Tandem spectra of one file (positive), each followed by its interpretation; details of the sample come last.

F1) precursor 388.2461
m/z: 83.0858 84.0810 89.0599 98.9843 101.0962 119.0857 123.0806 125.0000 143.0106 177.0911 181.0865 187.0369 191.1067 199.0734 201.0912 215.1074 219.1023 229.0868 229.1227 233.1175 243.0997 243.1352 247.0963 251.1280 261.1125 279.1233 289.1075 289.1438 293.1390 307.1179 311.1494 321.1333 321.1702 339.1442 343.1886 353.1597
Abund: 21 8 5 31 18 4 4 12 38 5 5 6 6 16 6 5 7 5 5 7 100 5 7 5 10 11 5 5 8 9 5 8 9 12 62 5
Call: Reads as calcium adduct ion (CaC15H39N3O4Na+). Retention time: 8.3 min.

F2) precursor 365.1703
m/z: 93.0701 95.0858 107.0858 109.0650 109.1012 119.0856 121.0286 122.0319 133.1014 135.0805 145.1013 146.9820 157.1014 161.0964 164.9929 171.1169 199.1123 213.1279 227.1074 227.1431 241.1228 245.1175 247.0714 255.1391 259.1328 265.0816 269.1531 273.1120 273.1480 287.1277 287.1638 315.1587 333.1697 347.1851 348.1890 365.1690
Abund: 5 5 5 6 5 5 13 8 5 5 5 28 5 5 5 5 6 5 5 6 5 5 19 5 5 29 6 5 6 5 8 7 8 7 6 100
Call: [M+Na]+ of C14H31O7P; best candidate, uncertain: bis(2-butoxyethyl) 2-hydroxyethyl phosphate, CCCCOCCOP(=O)(OCCO)OCCOCCCC. Likely class: Organic phosphoric acids and derivatives. This ion alone may not settle the call. Retention time: 8.3 min.
Peaks:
  93.0701: C7H9+
  95.0858: C7H11+
  107.0858: C8H11+
  109.0650: C7H9O+
  109.1012: C8H13+
  119.0856: C9H11+
  121.0286: C7H5O2+
  133.1014: C10H13+
  135.0805: C9H11O+
  145.1013: C11H13+
  146.9820: C2H5NaO4P+
  157.1014: C12H13+
  161.0964: C11H13O+
  164.9929: C2H7NaO5P+
  171.1169: C13H15+
  199.1123: C14H15O+
  247.0714: C8H17NaO5P+
  265.0816: C8H19NaO6P+
  365.1690: C14H31NaO7P+ (precursor)

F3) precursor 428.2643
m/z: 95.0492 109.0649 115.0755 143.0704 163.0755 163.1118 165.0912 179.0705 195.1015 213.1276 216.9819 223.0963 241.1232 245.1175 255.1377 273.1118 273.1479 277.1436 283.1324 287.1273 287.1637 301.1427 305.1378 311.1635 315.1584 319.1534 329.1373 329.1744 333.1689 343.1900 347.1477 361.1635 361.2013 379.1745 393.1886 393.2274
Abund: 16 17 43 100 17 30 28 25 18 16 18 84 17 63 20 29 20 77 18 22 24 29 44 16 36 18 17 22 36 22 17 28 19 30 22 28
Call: Likely formula C22H34O7 ([M+NH4]+, ion C22H38NO7+). Retention time: 8.4 min.

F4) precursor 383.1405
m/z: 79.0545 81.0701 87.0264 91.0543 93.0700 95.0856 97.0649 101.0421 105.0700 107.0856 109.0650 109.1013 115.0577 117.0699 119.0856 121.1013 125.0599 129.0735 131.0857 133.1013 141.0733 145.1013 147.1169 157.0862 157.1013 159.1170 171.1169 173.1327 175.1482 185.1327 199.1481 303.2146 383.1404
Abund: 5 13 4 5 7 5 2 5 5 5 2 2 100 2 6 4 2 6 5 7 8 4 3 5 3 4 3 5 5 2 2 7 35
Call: Fragments with one fitting formula: 133.1013 C10H13+, 119.0856 C9H11+, 105.0700 C8H9+, 95.0856 C7H11+, 93.0700 C7H9+, 81.0701 C6H9+. Formula: undetermined. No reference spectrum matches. Retention time: 8.4 min.

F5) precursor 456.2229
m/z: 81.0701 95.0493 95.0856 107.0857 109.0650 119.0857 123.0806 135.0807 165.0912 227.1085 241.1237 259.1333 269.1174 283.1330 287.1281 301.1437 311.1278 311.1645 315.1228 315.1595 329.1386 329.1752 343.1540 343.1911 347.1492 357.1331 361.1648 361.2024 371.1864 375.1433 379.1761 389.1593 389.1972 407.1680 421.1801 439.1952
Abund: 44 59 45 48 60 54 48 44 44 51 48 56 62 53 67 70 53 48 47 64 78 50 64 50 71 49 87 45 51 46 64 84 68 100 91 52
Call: Likely formula C22H30O9 ([M+NH4]+, ion C22H34NO9+). Retention time: 8.4 min.
Peaks:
  81.0701: C6H9+
  95.0493: C6H7O+
  95.0856: C7H11+
  107.0857: C8H11+
  109.0650: C7H9O+
  119.0857: C9H11+
  123.0806: C8H11O+
  135.0807: C9H11O+
  165.0912: C10H13O2+
  259.1333: C16H19O3+
  311.1278: C19H19O4+
  311.1645: C20H23O3+
  315.1595: C19H23O4+
  329.1386: C19H21O5+
  329.1752: C20H25O4+
  343.1540: C20H23O5+
  343.1911: C21H27O4+
  347.1492: C19H23O6+
  357.1331: C20H21O6+
  361.1648: C20H25O6+
  361.2024: C21H29O5+
  375.1433: C20H23O7+
  379.1761: C20H27O7+
  389.1593: C21H25O7+

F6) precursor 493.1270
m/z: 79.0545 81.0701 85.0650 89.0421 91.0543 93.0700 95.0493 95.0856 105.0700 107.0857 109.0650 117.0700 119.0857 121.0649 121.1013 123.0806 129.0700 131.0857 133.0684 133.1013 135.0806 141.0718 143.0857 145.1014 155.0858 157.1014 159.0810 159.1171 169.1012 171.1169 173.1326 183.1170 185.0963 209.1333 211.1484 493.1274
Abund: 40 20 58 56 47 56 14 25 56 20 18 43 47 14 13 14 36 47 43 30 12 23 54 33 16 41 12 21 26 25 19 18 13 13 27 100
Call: Fragments with one fitting formula: 173.1326 C13H17+, 171.1169 C13H15+, 169.1012 C13H13+, 159.1171 C12H15+, 157.1014 C12H13+, 155.0858 C12H11+, 145.1014 C11H13+, 143.0857 C11H11+, 135.0806 C9H11O+, 133.1013 C10H13+, 131.0857 C10H11+, 129.0700 C10H9+, 123.0806 C8H11O+, 121.1013 C9H13+, 121.0649 C8H9O+, 119.0857 C9H11+, 117.0700 C9H9+, 109.0650 C7H9O+, 107.0857 C8H11+, 105.0700 C8H9+, 95.0856 C7H11+, 95.0493 C6H7O+, 93.0700 C7H9+, 91.0543 C7H7+, 85.0650 C5H9O+, 81.0701 C6H9+, 79.0545 C6H7+. Often a marker: 91.0543 (benzyl or tropylium); isomers are possible. Formula: undetermined. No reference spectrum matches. Retention time: 8.4 min.

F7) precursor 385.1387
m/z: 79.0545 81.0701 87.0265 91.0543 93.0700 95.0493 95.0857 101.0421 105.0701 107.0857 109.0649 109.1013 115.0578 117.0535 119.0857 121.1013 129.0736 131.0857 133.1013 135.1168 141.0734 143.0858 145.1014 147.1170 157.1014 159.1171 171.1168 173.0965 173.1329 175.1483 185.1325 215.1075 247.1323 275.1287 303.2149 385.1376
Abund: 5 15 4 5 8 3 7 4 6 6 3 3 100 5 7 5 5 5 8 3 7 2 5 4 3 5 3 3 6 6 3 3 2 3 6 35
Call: Fragments with one fitting formula: 173.1329 C13H17+, 133.1013 C10H13+, 131.0857 C10H11+, 119.0857 C9H11+, 107.0857 C8H11+, 105.0701 C8H9+, 95.0857 C7H11+, 93.0700 C7H9+, 91.0543 C7H7+, 81.0701 C6H9+, 79.0545 C6H7+. Tentative formulas, best first: C23H26ClOS+ 0.12. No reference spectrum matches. Retention time: 8.5 min.

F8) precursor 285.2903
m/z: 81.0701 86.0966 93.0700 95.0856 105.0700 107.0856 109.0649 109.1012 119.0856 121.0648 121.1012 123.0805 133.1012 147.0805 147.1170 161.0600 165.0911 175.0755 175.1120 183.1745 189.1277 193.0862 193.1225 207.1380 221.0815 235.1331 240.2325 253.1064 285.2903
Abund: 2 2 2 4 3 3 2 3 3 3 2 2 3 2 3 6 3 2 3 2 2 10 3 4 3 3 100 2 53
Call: [M+H]+ of C17H36N2O; probably N-[3-(Dimethylamino)propyl]dodecanamide, CCCCCCCCCCCC(=O)NCCCN(C)C or a near isomer. Retention time: 8.5 min.
Peaks:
  95.0856: C7H11+
  240.2325: C15H30NO+
  285.2903: C17H37N2O+ (precursor)
Chance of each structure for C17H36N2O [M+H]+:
  0.16 N-[3-(Dimethylamino)propyl]dodecanamide, CCCCCCCCCCCC(=O)NCCCN(C)C
  0.84 not listed

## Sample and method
MS platform: Q Exactive
Study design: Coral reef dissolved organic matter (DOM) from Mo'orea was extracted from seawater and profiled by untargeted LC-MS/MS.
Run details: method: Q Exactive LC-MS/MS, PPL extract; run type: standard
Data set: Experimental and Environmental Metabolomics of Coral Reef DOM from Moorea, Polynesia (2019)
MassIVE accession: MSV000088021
